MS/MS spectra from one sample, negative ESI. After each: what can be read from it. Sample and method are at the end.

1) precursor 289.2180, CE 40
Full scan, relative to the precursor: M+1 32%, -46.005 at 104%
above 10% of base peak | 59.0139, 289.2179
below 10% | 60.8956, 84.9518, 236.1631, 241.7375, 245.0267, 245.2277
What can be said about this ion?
Best ion formula, uncertain: C19H29O2-. It comes off at 14.4 min.

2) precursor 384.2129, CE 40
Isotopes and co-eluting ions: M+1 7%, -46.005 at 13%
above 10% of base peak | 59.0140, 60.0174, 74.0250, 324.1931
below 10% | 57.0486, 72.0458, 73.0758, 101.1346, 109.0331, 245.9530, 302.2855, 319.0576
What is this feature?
Not annotated. It comes off at 14.4 min.

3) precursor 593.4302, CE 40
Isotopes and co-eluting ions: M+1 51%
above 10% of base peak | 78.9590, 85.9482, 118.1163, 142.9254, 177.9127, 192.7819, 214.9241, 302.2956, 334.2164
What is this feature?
Candidate ion formulas, none certain: C30H62N2O7P-, score 0.09. It comes off at 14.3 min.

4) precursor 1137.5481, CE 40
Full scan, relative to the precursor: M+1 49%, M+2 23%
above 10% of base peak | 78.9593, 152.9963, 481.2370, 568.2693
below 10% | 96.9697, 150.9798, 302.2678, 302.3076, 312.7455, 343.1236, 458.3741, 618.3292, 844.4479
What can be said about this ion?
Best ion formula, uncertain: C56H87N2O18P2-. Class: Glycerophospholipids. It comes off at 14.3 min.
Peaks: 302.3076 = C18H40NO2- | 152.9963 = C3H6O5P- | 96.9697 = H2O4P- | 78.9593 = O3P-

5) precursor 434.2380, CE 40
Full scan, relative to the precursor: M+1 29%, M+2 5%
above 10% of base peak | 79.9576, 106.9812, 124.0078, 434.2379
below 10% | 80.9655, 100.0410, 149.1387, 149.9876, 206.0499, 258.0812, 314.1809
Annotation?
Tentatively the lipid FA 22:6 amide of taurine (C24H37NO4S, [M-H]-). It comes off at 14.3 min.
Peaks: 434.2379 = C24H36NO4S- precursor | 124.0078 = C2H6NO3S- | 106.9812 = C2H3O3S- | 80.9655 = HO3S-

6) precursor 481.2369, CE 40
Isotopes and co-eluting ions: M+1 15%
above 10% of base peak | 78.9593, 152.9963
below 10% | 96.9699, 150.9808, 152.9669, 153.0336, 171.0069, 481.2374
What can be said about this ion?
Ion C25H38O7P-, likely [M-H]- of C25H39O7P; structure open. It comes off at 14.3 min.
Peaks: 481.2374 = C25H38O7P- precursor | 152.9963 = C3H6O5P- | 96.9699 = H2O4P- | 78.9593 = O3P-

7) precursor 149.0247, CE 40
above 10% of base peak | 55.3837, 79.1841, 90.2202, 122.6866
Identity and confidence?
Best ion formula, uncertain: C8H5O3-. This scan alone may not settle the call. Much of the strong signal is not assigned to this ion. It comes off at 14.3 min.

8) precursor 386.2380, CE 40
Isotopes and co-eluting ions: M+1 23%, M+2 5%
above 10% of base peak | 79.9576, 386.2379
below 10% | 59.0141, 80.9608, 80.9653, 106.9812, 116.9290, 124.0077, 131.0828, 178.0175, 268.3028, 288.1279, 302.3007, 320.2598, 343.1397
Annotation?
Tentatively the lipid FA 18:2 amide of taurine (C20H37NO4S, [M-H]-). It comes off at 14.3 min.
Peaks: 386.2379 = C20H36NO4S- precursor | 320.2598 = C20H34NO2- (loss of H2O2S) | 124.0077 = C2H6NO3S- | 106.9812 = C2H3O3S- | 80.9653 = HO3S- | 59.0141 = C2H3O2-

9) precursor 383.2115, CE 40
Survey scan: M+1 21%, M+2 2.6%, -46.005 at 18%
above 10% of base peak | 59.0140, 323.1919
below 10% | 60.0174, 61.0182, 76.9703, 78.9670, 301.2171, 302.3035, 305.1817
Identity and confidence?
Candidate ion formulas, none certain: C17H35O7S-, score 0.81. If C17H35O7S-: peaks explained: 323.1919 C15H31O5S-, 59.0140 C2H3O2-. It comes off at 14.3 min.

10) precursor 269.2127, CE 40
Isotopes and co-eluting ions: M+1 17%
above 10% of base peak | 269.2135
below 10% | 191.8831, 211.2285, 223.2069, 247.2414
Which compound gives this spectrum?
Ion formula C16H29O3-; adduct and structure open. It comes off at 14.4 min.

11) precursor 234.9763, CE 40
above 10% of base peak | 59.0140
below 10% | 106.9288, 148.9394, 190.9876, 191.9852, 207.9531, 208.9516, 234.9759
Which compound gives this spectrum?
Candidate ion formulas, none certain: C6H4ClN2O6-, score 0.11. It comes off at 14.3 min.

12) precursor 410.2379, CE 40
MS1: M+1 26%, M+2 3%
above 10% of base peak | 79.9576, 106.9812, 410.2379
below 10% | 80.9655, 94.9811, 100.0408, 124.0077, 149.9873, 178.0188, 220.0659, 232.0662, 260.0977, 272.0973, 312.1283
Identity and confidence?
Tentatively the lipid FA 20:4 amide of taurine (C22H37NO4S, [M-H]-). It comes off at 14.3 min.
Peaks: 410.2379 = C22H36NO4S- precursor | 178.0188 = C5H8NO4S- | 124.0077 = C2H6NO3S- | 106.9812 = C2H3O3S- | 80.9655 = HO3S-

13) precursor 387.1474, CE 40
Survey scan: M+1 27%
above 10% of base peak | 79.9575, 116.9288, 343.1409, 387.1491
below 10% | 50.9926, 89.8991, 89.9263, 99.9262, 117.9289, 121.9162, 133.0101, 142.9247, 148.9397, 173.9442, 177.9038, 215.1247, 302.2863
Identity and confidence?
Probably not a sample metabolite as such: iron adduct ion, FeC17H31O6-. It comes off at 14.3 min.

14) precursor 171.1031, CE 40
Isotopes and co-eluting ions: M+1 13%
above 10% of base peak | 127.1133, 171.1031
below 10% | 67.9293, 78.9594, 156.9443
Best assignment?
Ion formula C9H15O3-; adduct and structure open. It comes off at 14.4 min.

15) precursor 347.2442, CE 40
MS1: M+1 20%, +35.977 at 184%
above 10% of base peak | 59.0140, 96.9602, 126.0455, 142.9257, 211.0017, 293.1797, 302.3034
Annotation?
Best ion formula, uncertain: C18H35O6-. Another ion of the same compound would help confirm this. Much of the strong signal is not assigned to this ion. It comes off at 14.3 min.

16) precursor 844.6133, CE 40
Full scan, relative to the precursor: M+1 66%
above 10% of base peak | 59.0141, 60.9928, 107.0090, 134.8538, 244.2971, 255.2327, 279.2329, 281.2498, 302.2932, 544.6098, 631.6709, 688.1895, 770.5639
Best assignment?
Ion formula C46H87NO10P-; adduct and structure open. This scan alone may not settle the call. It comes off at 14.3 min.

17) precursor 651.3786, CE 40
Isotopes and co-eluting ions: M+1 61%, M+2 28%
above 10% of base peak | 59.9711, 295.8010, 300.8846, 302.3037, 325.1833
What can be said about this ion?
Best ion formula, uncertain: C36H59O6S2-. Another ion of the same compound would help confirm this. It comes off at 14.3 min.

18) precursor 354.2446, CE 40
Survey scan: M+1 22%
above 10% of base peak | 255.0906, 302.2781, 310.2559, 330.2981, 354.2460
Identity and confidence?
Best ion formula, uncertain: C23H32NO2-. It comes off at 14.4 min.
Peaks: 354.2460 = C23H32NO2- precursor | 310.2559 = C22H32N- (loss of CO2)

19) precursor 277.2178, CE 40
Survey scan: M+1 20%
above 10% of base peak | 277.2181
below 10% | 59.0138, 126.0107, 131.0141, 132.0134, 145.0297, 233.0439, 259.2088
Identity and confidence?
Best ion formula, uncertain: C18H29O2-. It comes off at 14.3 min.

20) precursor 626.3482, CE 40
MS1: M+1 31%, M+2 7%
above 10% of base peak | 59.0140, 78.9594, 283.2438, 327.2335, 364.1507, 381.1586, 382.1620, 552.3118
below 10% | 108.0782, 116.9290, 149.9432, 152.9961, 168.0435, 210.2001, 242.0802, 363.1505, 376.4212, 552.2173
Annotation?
Tentatively the lipid LPC 22:6 (C30H50NO7P, [M+CH3COO]-). It comes off at 14.4 min.
Peaks: 552.3118 = C29H47NO7P- (loss of C3H6O2) | 327.2335 = C22H31O2- | 283.2438 = C21H31- | 242.0802 = C7H17NO6P- | 168.0435 = C4H11NO4P- | 152.9961 = C3H6O5P- | 78.9594 = O3P- | 59.0140 = C2H3O2-

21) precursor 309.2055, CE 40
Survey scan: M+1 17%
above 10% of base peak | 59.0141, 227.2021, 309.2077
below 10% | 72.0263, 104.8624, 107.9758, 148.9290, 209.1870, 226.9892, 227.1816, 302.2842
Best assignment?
Ion C16H30NaO4-, likely [M-H+HCOONa]- of C15H30O2; structure open. Another ion of the same compound would help confirm this. It comes off at 14.3 min.
Peaks: 309.2077 = C16H30NaO4- precursor | 227.2021 = C14H27O2- (loss of C2H3NaO2) | 59.0141 = C2H3O2-

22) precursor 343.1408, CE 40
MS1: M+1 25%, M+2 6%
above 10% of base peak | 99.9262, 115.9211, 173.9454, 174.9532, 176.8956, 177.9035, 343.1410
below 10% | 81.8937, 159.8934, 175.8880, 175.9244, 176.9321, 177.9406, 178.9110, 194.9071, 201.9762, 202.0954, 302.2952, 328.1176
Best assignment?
Likely metal adduct ion. It comes off at 14.4 min.

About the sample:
Source: Mus musculus
Mass spectrometer: Thermo Q Exactive HF hybrid Orbitrap
Genotype: Shank3b knockout
Material: anterior cingulate cortex
Run details: sample source: Anterior Cingulate Cortex; chromatography: Reversed phase; Thermo Hypersil GOLD aQ (100 x 2.1mm,1.9um)
Project: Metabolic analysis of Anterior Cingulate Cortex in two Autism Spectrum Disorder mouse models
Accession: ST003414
